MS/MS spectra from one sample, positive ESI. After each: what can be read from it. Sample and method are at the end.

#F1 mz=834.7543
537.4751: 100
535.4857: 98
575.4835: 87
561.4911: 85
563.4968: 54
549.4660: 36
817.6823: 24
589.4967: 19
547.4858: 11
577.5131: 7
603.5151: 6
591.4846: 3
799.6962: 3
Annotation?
Tentative composition C52H100NO6+. tR 27.2 min.

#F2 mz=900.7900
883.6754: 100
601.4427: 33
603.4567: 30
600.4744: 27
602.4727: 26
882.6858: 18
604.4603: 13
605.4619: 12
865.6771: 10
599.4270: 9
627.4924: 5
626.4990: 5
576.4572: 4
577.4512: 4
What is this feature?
Tentative composition C57H104NO6+. The selected precursor is its M+2 isotope peak. tR 27.2 min.

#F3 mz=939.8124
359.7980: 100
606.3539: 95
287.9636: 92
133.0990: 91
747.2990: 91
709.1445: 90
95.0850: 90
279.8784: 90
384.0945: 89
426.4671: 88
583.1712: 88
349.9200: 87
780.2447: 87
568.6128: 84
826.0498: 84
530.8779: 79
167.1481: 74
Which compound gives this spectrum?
The ion is C59H107N2O6+. This ion alone may not settle the call. tR 27.3 min.

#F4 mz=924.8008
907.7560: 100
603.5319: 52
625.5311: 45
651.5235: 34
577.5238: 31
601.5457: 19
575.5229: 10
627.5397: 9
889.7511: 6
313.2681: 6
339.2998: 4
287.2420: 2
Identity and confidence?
The ion is C59H106NO6+. tR 27.3 min.

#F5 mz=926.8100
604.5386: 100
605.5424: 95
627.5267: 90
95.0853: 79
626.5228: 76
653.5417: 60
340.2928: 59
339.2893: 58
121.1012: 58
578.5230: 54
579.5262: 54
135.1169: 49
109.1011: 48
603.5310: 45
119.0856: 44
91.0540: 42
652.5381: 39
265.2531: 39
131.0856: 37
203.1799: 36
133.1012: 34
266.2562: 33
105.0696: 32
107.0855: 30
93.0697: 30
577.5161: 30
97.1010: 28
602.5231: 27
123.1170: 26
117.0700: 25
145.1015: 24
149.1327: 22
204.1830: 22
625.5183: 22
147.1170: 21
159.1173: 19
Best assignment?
The ion is C59H106NO6+. The selected precursor is its M+2 isotope peak. Estimated probability 0.98. tR 27.4 min.

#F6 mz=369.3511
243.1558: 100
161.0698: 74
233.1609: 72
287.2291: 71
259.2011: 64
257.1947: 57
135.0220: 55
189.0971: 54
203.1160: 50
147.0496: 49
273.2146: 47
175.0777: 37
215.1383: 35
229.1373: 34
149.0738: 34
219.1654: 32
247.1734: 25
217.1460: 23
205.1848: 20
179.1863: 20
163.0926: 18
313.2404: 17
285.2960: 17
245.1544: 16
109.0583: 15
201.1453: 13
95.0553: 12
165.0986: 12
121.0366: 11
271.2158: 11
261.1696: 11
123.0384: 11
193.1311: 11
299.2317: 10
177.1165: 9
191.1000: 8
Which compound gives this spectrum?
The ion is C27H45+. This scan alone may not settle the call. Some main peaks are unassigned, so the spectrum may be mixed. tR 27.4 min.

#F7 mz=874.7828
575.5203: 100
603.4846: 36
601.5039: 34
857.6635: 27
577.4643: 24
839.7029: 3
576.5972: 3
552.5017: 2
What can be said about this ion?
Tentative composition C55H104NO6+. tR 27.4 min.

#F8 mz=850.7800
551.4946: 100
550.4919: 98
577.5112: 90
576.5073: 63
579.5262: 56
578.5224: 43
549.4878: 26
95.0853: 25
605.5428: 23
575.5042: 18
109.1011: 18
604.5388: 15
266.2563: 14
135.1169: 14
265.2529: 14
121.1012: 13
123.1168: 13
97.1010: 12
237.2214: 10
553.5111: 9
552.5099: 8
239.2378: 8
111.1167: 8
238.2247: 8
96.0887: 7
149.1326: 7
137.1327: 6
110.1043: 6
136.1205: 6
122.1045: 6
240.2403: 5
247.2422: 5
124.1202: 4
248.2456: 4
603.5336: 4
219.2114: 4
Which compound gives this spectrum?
Fragments with one fitting formula: 149.1326 C11H17+, 137.1327 C10H17+, 135.1169 C10H15+, 123.1168 C9H15+, 121.1012 C9H13+, 111.1167 C8H15+, 109.1011 C8H13+, 97.1010 C7H13+, 95.0853 C7H11+. No confident formula. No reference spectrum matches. tR 27.5 min.

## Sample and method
Sample origin: Homo sapiens
Acquired on: LTQ Velos ETD
Study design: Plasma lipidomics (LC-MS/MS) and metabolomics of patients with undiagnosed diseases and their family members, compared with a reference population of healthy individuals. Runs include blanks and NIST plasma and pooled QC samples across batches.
Method: LC-MS/MS lipidomics, positive mode
Material: blood plasma
Clinical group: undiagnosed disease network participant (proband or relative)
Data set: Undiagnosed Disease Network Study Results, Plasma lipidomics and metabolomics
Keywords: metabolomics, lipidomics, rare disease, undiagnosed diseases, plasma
